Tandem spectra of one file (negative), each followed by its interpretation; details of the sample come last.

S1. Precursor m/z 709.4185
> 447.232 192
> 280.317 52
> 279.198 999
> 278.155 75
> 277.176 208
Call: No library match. Candidate ion formulas, none certain: C37H62N2O9P- (70% of fragment height). The spectrum may be mixed. RT 93.7 min. CE 35.

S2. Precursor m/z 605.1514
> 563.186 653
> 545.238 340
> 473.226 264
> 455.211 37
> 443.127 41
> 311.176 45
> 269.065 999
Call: Tentative composition C28H29O15-. Some main peaks are unassigned, so the spectrum may be mixed. RT 94.5 min. CE 35.

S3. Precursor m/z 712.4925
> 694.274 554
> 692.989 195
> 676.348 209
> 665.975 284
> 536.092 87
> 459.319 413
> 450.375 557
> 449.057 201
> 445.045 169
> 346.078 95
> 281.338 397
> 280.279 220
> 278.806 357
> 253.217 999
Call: Likely the lipid PE 34:3 (C39H72NO8P, [M-H]-). Some main peaks are unassigned, so the spectrum may be mixed. RT 94.4 min. CE 35.

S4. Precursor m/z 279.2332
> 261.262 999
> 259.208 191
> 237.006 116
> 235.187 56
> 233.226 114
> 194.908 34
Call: Tentative composition C18H31O2-. Some main peaks are unassigned, so the spectrum may be mixed. RT 94.4 min. CE 35.

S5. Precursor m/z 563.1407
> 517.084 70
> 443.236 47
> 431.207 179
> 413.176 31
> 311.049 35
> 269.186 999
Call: Tentative composition C26H27O14-. This scan alone may not settle the call. Some main peaks are unassigned, so the spectrum may be mixed. RT 94.0 min. CE 35.

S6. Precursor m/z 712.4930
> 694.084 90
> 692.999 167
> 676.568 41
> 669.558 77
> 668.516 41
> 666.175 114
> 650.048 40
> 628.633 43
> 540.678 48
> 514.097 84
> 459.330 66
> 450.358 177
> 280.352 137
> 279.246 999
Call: A weak lead: PE 34:3, C39H72NO8P, [M-H]-. This scan alone may not settle the call. RT 94.6 min. CE 35.

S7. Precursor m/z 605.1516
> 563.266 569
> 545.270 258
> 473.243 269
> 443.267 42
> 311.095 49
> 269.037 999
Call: Tentative composition C28H29O15-. This scan alone may not settle the call. Some main peaks are unassigned, so the spectrum may be mixed. RT 94.5 min. CE 35.

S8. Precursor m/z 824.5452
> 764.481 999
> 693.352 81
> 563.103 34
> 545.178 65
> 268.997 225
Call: Tentative composition C45H79NO10P-. RT 94.2 min. CE 35.

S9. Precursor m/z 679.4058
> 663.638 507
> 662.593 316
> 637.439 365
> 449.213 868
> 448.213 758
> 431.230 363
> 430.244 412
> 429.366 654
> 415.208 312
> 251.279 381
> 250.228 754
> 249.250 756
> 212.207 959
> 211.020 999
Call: Tentative composition C37H59O11-. Another ion of the same compound would help confirm this. Some main peaks are unassigned, so the spectrum may be mixed. RT 94.6 min. CE 35.

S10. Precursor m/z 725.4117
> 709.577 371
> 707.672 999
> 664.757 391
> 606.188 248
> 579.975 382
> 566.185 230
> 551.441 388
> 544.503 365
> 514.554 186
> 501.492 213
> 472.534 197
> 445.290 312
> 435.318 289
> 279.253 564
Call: Tentative composition C38H61O13-. Some main peaks are unassigned, so the spectrum may be mixed. RT 94.6 min. CE 35.

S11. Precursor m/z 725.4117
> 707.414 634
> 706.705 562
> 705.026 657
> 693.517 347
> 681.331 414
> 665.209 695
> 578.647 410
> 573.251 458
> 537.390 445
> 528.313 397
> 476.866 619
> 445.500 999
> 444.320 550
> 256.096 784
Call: Tentative composition C38H61O13-. This scan alone may not settle the call. Some main peaks are unassigned, so the spectrum may be mixed. RT 94.6 min. CE 35.

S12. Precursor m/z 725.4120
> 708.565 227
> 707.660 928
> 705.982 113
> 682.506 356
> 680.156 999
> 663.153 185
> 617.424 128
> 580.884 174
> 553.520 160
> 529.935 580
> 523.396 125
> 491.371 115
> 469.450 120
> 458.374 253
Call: Tentative composition C38H61O13-. This scan alone may not settle the call. Some main peaks are unassigned, so the spectrum may be mixed. RT 94.6 min. CE 35.

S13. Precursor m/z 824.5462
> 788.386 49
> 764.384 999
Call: Tentative composition C45H79NO10P-. This scan alone may not settle the call. Some main peaks are unassigned, so the spectrum may be mixed. RT 93.7 min. CE 35.

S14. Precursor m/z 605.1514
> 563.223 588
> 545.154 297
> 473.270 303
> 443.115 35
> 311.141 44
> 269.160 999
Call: Ion formula C28H29O15-; adduct and structure open. This scan alone may not settle the call. RT 93.3 min. CE 35.

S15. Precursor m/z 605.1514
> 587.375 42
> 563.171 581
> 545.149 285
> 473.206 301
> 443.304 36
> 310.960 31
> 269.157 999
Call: Tentative composition C28H29O15-. This scan alone may not settle the call. RT 93.9 min. CE 35.

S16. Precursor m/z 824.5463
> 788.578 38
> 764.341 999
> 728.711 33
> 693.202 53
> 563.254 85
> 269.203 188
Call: Tentative composition C45H79NO10P-. This scan alone may not settle the call. Some main peaks are unassigned, so the spectrum may be mixed. RT 94.3 min. CE 35.

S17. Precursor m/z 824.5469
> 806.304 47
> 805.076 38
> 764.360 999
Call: Tentative composition C45H79NO10P-. This scan alone may not settle the call. Some main peaks are unassigned, so the spectrum may be mixed. RT 93.6 min. CE 35.

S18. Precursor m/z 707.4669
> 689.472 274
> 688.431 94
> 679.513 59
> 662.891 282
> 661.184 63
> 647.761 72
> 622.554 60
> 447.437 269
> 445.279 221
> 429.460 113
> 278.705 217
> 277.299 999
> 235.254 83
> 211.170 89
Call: Ion formula C40H68O8P-; adduct and structure open. This scan alone may not settle the call. Some main peaks are unassigned, so the spectrum may be mixed. RT 93.6 min. CE 35.

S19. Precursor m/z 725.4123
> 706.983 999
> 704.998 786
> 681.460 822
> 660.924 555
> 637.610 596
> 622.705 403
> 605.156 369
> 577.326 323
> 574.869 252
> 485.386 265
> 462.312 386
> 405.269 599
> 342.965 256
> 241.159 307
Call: Tentative composition C38H61O13-. This scan alone may not settle the call. Some main peaks are unassigned, so the spectrum may be mixed. RT 94.5 min. CE 35.

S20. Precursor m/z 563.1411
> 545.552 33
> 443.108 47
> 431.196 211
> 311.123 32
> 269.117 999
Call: Ion formula C26H27O14-; adduct and structure open. This scan alone may not settle the call. RT 93.3 min. CE 35.
Candidates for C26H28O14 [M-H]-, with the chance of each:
Apiin, O=c1cc(-c2ccc(O)cc2)oc2cc(OC3OC(CO)C(O)C(O)C3OC3OCC(O)(CO)C3O)cc(O)c12: 12%
O=c1cc(-c2ccc(O)cc2)oc2cc(OC3OC(CO)C(OC4OCC(O)(CO)C4O)C(O)C3O)cc(O)c12: 3%
something else: 85%

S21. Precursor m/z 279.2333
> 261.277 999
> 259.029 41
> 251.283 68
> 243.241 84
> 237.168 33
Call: Tentative composition C18H31O2-. Some main peaks are unassigned, so the spectrum may be mixed. RT 93.8 min. CE 35.

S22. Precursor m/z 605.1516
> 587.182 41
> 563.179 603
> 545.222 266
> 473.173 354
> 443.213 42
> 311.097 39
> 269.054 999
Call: Tentative composition C28H29O15-. This scan alone may not settle the call. Some main peaks are unassigned, so the spectrum may be mixed. RT 93.9 min. CE 35.

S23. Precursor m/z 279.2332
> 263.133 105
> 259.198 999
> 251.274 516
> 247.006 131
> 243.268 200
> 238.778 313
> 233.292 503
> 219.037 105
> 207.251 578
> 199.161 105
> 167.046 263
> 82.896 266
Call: Tentative composition C18H31O2-. May be an in-source fragment. Some main peaks are unassigned, so the spectrum may be mixed. RT 93.7 min. CE 35.

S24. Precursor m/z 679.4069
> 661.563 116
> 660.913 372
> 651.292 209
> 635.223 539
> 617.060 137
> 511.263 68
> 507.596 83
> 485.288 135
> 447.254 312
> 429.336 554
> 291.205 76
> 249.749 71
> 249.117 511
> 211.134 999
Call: Tentative composition C37H59O11-. Some main peaks are unassigned, so the spectrum may be mixed. RT 93.4 min. CE 35.

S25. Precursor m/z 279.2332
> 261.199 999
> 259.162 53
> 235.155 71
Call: Tentative composition C18H31O2-. This scan alone may not settle the call. Some main peaks are unassigned, so the spectrum may be mixed. RT 94.4 min. CE 35.

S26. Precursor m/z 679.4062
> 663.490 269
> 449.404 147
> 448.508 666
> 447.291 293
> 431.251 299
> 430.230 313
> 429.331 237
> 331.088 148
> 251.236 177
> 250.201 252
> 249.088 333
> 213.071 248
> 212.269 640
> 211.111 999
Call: Tentative composition C37H59O11-. Another ion of the same compound would help confirm this. Some main peaks are unassigned, so the spectrum may be mixed. RT 94.7 min. CE 35.

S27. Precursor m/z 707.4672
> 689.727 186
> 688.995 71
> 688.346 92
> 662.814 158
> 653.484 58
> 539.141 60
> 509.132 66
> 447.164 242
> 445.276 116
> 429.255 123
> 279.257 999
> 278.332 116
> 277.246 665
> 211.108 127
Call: Ion formula C40H68O8P-; adduct and structure open. This scan alone may not settle the call. Some main peaks are unassigned, so the spectrum may be mixed. RT 93.5 min. CE 35.

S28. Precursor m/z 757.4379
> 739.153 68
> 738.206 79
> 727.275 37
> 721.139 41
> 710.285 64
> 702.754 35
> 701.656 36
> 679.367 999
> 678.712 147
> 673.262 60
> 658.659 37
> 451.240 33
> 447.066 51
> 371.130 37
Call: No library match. Candidate ion formulas, none certain: C39H65O14- (31% of fragment height). RT 94.4 min. CE 35.

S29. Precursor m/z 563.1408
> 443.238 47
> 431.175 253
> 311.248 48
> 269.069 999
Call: Ion formula C26H27O14-; adduct and structure open. This scan alone may not settle the call. RT 93.3 min. CE 35.

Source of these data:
Listed for the study as a whole: Petroselinum crispum, blank sample
MS platform: LTQ-FT (Thermo Fisher Scientific)
This injection: tissue: shoot; treatment: greenhouse grown, 34S labeled; cultivar: Paramount; organism: Petroselinum crispum
Dataset: LC-MS analysis of parsley
Accession: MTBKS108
